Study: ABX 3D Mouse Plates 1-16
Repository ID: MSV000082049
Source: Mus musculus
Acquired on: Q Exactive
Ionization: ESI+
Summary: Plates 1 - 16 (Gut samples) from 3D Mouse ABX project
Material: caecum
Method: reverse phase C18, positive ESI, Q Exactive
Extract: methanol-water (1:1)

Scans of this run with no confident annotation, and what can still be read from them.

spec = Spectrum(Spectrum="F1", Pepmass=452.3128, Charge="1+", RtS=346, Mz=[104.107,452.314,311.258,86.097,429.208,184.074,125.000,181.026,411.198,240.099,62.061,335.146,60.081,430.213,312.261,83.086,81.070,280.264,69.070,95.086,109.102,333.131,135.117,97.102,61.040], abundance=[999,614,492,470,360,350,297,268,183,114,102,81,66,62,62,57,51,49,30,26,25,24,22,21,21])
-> Ion C22H47NO6P+, likely [M+H]+ of C22H46NO6P; structure open. This scan alone may not settle the call. (p = 0.72).
Assigned peaks: 60.081 C3H10N+; 62.061 C2H8NO+; 81.070 C6H9+; 83.086 C6H11+; 86.097 C5H12N+; 104.107 C5H14NO+; 125.000 C2H6O4P+; 181.026 C5H10O5P+; 184.074 C5H15NO4P+; 240.099 C8H19NO5P+; 280.264 C18H34NO+; 311.258 C19H35O3+; 452.314 precursor

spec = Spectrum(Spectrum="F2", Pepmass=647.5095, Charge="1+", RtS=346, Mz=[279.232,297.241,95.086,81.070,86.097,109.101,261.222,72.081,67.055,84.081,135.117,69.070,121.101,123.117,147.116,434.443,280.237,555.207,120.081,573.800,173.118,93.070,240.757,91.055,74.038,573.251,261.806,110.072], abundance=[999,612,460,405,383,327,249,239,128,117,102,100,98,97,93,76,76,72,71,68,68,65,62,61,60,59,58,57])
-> Small ions: 135.117 C10H15+, 123.117 C9H15+, 121.101 C9H13+, 120.081 C8H10N+, 109.101 C8H13+, 95.086 C7H11+, 93.070 C7H9+, 91.055 C7H7+, 86.097 C5H12N+, 84.081 C5H10N+, 81.070 C6H9+, 72.081 C4H10N+, 69.070 C5H9+, 67.055 C5H7+. Formula: undetermined. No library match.

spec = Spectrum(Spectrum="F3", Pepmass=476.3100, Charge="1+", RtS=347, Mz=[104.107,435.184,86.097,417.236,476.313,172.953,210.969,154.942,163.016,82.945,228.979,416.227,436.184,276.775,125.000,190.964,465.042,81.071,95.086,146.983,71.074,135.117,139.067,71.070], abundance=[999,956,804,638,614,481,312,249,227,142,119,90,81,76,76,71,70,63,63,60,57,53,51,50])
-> Tentative composition C22H48NNaO6P+. This scan alone may not settle the call.
